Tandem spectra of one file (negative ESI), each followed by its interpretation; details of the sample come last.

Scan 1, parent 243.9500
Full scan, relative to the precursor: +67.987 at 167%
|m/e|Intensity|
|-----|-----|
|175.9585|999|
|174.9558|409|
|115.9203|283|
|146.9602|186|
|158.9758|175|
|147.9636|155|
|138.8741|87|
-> Reads as inorganic or metal-containing ion. Retention time: 350 s. Energy setting: 25.

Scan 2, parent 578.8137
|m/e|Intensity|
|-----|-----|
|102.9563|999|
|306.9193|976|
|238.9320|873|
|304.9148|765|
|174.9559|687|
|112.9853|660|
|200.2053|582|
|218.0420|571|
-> Reads as inorganic or metal-containing ion. Retention time: 350 s. Energy setting: 25.

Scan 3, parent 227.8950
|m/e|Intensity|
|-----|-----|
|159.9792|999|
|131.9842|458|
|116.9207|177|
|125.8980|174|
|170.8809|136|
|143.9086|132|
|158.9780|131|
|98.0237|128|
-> Reads as inorganic or metal-containing ion. Retention time: 366 s. Energy setting: 25.

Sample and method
Species: Homo sapiens
MS platform: ABI Sciex 6600 TripleTOF
Strain: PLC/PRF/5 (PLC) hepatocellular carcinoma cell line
Genotype: wild type
Material: Cultured cells
Sample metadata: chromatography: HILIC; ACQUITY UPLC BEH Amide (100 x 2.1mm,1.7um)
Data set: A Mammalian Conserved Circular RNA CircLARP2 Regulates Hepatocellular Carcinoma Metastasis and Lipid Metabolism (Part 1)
